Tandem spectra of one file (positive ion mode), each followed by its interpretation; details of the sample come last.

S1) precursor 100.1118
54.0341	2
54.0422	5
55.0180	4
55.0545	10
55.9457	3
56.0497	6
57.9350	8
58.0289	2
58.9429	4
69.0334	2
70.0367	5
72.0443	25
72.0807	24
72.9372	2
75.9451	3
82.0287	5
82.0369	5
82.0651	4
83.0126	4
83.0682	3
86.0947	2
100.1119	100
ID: Likely formula C6H13N ([M+H]+, ion C6H14N+). Retention time: 148 s.

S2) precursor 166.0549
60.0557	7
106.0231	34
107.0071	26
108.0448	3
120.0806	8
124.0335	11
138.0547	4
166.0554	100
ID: Fragments with one fitting formula: 120.0806 C8H10N+. Retention time: 148 s.

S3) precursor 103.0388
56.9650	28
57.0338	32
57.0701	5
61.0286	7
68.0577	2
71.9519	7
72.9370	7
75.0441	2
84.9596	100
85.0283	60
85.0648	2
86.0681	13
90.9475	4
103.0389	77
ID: Likely formula C4H6O3 ([M+H]+, ion C4H7O3+). Retention time: 149 s.

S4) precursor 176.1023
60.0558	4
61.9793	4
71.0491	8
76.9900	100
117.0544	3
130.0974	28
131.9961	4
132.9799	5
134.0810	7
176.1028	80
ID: Composition C6H14N3O3+; not identified further. Retention time: 149 s.

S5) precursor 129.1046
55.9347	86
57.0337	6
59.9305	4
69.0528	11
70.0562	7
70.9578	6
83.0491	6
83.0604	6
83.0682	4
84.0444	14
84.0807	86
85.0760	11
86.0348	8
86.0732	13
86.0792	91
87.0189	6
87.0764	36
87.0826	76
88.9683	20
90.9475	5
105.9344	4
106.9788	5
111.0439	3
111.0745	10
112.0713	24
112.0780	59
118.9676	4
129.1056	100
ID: Neutral losses: NH3 to 112.0780. Retention time: 149 s.

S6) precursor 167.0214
51.9951	6
63.9950	6	CH3ClN+
72.0444	37	C3H6NO+
73.0284	8	C3H5O2+
95.0005	63
98.0237	2
106.0053	100	C3H5ClNO+
149.0117	3
149.0229	4
149.0446	11
167.0217	49	C4H8ClN2O3+ precursor
ID: Best ion formula, uncertain: C4H8ClN2O3+. Retention time: 149 s.
Ranked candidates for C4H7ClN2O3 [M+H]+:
  O=C(O)CCNC(=O)NCl (in silico), p=0.12
  none of these, p=0.88

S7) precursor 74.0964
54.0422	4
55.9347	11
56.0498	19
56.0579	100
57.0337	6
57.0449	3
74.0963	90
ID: Composition C4H12N+; not identified further. Retention time: 149 s.

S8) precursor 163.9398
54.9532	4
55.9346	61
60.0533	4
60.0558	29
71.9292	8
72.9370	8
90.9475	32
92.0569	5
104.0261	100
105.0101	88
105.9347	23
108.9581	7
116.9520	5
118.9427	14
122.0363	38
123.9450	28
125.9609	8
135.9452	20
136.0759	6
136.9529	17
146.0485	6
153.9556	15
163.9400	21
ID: Probably not a sample metabolite as such: iron adduct ion, FeC2H4O5+. Retention time: 149 s.

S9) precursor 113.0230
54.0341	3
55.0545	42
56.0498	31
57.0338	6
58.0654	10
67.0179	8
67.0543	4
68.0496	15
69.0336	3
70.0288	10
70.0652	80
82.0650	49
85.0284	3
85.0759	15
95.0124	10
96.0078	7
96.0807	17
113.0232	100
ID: Neutral losses: H2O to 95.0124. Fragments with one fitting formula: 95.0124 C5H3O2+, 67.0179 C4H3O+, 57.0338 C3H5O+. Retention time: 150 s.

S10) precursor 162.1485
55.9347	2
60.0809	16	C3H10N+
83.9189	1
85.0283	4
85.0646	6	C5H9O+
91.9611	2
102.0914	4	C5H12NO+
103.0388	13
114.9563	3
115.0077	1
116.0706	2
116.9717	2
144.0654	2
144.1382	30	C8H18NO+
162.1486	100	C8H20NO2+ precursor
ID: Best ion formula, uncertain: C8H20NO2+. Retention time: 151 s.

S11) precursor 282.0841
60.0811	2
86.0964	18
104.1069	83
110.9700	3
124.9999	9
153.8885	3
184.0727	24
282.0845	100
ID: Fragments with one fitting formula: 104.1069 C5H14NO+, 86.0964 C5H12N+. Tentative formulas, best first: C8H17N3O6P+ (87% of fragment height). Retention time: 151 s.

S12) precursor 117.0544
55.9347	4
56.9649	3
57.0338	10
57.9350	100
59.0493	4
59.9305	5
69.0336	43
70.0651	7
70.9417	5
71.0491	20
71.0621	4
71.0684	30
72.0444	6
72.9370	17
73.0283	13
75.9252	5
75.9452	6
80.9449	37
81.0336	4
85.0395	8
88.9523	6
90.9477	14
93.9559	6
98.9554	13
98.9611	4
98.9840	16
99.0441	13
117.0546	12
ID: Likely formula C5H8O3 ([M+H]+, ion C5H9O3+). Retention time: 151 s.

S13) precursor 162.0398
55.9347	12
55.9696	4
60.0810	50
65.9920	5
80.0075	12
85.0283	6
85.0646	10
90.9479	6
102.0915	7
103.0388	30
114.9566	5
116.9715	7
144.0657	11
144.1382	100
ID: Fragments with one fitting formula: 103.0388 C4H7O3+, 85.0283 C4H5O2+. Retention time: 152 s.

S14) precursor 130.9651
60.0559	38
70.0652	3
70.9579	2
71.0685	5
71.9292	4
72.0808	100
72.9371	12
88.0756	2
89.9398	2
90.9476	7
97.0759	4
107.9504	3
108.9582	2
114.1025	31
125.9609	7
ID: No annotation. Retention time: 152 s.

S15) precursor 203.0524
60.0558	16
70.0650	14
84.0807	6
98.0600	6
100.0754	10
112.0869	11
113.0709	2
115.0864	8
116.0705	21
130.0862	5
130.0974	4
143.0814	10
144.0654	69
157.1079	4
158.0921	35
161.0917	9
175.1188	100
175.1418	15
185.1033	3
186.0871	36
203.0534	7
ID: Fragments with one fitting formula: 98.0600 C5H8NO+. Retention time: 153 s.

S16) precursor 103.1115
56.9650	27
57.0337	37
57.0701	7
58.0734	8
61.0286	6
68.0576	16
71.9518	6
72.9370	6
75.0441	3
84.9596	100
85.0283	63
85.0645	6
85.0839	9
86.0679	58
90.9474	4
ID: Likely formula C6H14O ([M+H]+, ion C6H15O+). Some main peaks are unassigned, so the spectrum may be mixed. Retention time: 153 s.

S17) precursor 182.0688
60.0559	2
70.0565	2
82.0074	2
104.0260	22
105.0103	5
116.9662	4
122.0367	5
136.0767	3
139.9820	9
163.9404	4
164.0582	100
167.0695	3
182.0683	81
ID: Neutral losses: H2O to 164.0582. Tentative formulas, best first: C5H13ClN3O2+ (61% of fragment height). Retention time: 154 s.

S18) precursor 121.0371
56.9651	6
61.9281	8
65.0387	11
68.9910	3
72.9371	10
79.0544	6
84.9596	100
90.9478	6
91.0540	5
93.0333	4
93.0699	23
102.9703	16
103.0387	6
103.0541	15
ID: Unknown. Retention time: 154 s.

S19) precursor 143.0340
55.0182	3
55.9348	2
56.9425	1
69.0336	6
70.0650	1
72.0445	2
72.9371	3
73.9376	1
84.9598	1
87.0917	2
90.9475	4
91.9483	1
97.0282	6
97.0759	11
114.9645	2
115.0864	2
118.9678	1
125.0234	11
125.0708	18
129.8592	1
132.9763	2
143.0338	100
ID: Likely formula C6H6O4 ([M+H]+, ion C6H7O4+). Retention time: 154 s.

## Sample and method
Species: Homo sapiens
Run details: material: serum (reference material SRM 971); method: LC-MS/MS positive, data-dependent MS2 setting IE2
Data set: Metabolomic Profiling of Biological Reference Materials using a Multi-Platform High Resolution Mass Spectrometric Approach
Keywords: Metabolomics, Biofluid
MassIVE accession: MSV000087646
